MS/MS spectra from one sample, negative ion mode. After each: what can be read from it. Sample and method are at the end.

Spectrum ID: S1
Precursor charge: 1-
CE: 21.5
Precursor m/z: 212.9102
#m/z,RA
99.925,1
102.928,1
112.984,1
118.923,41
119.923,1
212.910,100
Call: Reads as inorganic or metal-containing ion. (p = 0.80). Elutes at 272 s.

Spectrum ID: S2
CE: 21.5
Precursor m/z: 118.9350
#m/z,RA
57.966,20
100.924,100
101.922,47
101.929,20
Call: Reads as inorganic or metal-containing ion. (p = 0.80) The spectrum may be mixed. Elutes at 274 s.

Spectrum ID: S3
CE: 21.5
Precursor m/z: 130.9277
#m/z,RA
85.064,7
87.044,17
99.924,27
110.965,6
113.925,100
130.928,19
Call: Reads as inorganic or metal-containing ion. (p = 0.80). Elutes at 276 s.

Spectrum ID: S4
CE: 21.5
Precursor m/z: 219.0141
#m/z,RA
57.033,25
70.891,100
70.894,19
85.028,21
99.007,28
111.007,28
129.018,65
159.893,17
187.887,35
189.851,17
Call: Best ion formula, uncertain: C7H7O8-. This scan alone may not settle the call. The spectrum may be mixed. Elutes at 276 s.

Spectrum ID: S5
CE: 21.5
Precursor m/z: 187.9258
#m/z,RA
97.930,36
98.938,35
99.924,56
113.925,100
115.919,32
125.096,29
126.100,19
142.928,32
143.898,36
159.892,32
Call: Reads as inorganic or metal-containing ion. (p = 0.80). Elutes at 277 s.

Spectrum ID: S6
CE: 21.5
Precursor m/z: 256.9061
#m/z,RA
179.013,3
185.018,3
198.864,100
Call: Reads as inorganic or metal-containing ion. This scan alone may not settle the call. (p = 0.78). Elutes at 277 s.

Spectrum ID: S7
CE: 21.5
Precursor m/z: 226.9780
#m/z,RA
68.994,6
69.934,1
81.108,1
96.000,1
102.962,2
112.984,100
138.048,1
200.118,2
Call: Reads as inorganic or metal-containing ion. This scan alone may not settle the call. (p = 0.78). Elutes at 278 s.

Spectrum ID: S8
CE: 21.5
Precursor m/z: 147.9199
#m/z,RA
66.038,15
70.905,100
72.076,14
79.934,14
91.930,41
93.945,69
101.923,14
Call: Reads as inorganic or metal-containing ion. (p = 0.80). Elutes at 279 s.

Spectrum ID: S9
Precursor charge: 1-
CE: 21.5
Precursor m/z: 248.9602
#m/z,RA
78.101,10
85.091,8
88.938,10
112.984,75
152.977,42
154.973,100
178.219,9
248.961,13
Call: Reads as inorganic or metal-containing ion. (p = 0.80). Elutes at 280 s.

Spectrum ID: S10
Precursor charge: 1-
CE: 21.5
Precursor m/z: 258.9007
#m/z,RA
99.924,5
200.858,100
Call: Reads as inorganic or metal-containing ion. This scan alone may not settle the call. (p = 0.78). Elutes at 281 s.

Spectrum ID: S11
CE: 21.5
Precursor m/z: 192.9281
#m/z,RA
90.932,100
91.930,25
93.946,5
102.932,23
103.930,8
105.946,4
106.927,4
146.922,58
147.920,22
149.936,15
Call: Reads as inorganic or metal-containing ion. (p = 0.80). Elutes at 282 s.

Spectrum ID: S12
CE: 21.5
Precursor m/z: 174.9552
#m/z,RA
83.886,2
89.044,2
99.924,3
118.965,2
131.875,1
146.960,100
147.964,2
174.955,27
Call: Reads as inorganic or metal-containing ion. (p = 0.80). Elutes at 282 s.

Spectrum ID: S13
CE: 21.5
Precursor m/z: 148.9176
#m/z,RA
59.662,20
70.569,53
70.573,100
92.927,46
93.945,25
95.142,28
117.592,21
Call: Reads as inorganic or metal-containing ion. This scan alone may not settle the call. (p = 0.78). Elutes at 283 s.

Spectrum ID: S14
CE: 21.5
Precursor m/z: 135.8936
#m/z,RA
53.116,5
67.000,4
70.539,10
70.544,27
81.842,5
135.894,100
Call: Reads as inorganic or metal-containing ion. This scan alone may not settle the call. (p = 0.78). Elutes at 283 s.

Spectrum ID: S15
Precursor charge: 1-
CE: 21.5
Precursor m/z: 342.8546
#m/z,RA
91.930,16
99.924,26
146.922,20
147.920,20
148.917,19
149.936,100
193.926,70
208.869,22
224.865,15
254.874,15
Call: Reads as inorganic or metal-containing ion. (p = 0.80). Elutes at 283 s.

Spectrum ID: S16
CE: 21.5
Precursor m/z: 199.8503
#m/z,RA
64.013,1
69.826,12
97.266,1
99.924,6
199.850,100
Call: Reads as inorganic or metal-containing ion. This scan alone may not settle the call. (p = 0.78). Elutes at 285 s.

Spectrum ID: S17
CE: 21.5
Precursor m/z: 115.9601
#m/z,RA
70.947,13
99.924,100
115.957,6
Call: Reads as inorganic or metal-containing ion. This scan alone may not settle the call. (p = 0.78) The spectrum may be mixed. Elutes at 285 s.

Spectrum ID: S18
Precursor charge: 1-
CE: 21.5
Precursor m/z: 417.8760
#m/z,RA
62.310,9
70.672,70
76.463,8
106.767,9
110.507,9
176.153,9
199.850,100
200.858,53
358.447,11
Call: Reads as inorganic or metal-containing ion. This scan alone may not settle the call. (p = 0.78). Elutes at 285 s.

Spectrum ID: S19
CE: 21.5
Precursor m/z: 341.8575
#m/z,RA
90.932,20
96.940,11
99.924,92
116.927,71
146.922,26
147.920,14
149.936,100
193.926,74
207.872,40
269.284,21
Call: Reads as inorganic or metal-containing ion. (p = 0.80) The spectrum may be mixed. Elutes at 287 s.

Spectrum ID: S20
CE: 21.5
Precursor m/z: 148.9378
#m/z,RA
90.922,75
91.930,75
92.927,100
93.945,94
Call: Reads as inorganic or metal-containing ion. (p = 0.80) The spectrum may be mixed. Elutes at 288 s.

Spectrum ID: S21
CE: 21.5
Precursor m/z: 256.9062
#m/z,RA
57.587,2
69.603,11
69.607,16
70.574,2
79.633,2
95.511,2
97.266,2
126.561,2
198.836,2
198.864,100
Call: Reads as inorganic or metal-containing ion. This scan alone may not settle the call. (p = 0.78). Elutes at 288 s.

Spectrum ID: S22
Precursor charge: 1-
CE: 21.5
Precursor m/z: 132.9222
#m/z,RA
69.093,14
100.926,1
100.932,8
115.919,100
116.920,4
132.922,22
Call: Reads as inorganic or metal-containing ion. This scan alone may not settle the call. (p = 0.78). Elutes at 289 s.

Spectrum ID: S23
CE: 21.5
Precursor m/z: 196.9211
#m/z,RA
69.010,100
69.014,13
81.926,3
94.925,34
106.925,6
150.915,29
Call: Reads as inorganic or metal-containing ion. This scan alone may not settle the call. (p = 0.78). Elutes at 289 s.

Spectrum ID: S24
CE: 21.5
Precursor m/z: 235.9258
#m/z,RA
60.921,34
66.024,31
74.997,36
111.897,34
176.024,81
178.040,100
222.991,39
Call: Reads as inorganic or metal-containing ion. This scan alone may not settle the call. (p = 0.78). Elutes at 290 s.

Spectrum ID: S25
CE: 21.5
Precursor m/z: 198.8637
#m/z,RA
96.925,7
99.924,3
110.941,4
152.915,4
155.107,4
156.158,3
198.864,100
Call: Reads as inorganic or metal-containing ion. (p = 0.80). Elutes at 290 s.

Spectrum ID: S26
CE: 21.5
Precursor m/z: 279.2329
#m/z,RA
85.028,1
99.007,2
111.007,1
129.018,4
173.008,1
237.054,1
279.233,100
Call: Best ion formula, uncertain: C18H31O2-. Elutes at 290 s.

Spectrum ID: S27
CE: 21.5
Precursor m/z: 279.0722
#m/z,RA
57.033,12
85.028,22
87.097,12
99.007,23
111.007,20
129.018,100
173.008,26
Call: The ion is C10H15O9-. The spectrum may be mixed. Elutes at 290 s.

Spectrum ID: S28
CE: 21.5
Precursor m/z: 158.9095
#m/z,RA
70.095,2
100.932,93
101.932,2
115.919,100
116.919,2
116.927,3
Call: Reads as inorganic or metal-containing ion. (p = 0.80) The spectrum may be mixed. Elutes at 291 s.

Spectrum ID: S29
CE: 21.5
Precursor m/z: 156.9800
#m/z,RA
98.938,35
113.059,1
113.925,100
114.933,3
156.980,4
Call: Reads as inorganic or metal-containing ion. (p = 0.80). Elutes at 291 s.

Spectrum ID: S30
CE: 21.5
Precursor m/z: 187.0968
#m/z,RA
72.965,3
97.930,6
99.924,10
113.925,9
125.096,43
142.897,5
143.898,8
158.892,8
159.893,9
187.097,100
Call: Reads as inorganic or metal-containing ion. This scan alone may not settle the call. (p = 0.78). Elutes at 292 s.

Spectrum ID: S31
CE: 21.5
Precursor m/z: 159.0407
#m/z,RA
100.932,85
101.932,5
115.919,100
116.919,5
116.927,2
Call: Reads as inorganic or metal-containing ion. (p = 0.80) The spectrum may be mixed. Elutes at 292 s.

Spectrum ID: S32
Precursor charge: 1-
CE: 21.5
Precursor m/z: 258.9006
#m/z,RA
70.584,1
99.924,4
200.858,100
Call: Reads as inorganic or metal-containing ion. This scan alone may not settle the call. (p = 0.78). Elutes at 292 s.

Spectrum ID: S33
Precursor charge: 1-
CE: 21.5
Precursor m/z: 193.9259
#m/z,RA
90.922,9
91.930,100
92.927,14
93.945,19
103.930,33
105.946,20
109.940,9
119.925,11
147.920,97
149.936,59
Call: Reads as inorganic or metal-containing ion. (p = 0.80). Elutes at 292 s.

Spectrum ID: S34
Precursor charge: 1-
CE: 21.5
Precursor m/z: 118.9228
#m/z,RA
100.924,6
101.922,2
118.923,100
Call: Reads as inorganic or metal-containing ion. This scan alone may not settle the call. (p = 0.78). Elutes at 292 s.

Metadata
Sample origin: Solanum lycopersicum
MS platform: Thermo Q Exactive Plus Orbitrap
Preparation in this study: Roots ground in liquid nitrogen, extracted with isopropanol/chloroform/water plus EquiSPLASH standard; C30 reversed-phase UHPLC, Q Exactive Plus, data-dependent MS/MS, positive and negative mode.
Sample: extract: isopropanol/chloroform/methanol lipid extraction; method: C30 reversed phase, negative mode; treatment: hypoxia (48 h waterlogging); material: roots; strain: Moneymaker
Title: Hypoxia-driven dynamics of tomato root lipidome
